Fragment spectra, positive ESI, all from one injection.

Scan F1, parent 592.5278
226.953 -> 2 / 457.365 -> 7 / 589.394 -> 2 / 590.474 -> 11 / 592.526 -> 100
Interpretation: The ion is C35H71NNaO4+. This ion alone may not settle the call. Elutes at 10.3 min.

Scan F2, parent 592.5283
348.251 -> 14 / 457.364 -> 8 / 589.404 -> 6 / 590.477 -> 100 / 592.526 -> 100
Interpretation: The ion is C35H71NNaO4+. This ion alone may not settle the call. Elutes at 10.4 min.

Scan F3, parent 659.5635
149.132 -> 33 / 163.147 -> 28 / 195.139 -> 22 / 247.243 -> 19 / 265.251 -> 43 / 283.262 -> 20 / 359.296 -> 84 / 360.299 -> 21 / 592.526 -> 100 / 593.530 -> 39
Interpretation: Tentative composition C42H75O5+. This scan alone may not settle the call. Elutes at 10.4 min.

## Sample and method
Species: Homo sapiens
MS platform: maXis
Preparation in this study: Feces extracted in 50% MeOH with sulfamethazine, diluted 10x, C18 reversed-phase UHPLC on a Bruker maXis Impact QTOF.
Extract: 50% methanol
Material: feces
Method: C18 RP-UHPLC, Bruker maXis Impact
Clinical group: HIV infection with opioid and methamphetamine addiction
Treatment: no buffer
Project: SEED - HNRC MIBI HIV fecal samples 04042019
Tags: CMI, SEED, HIV, fecal, Human
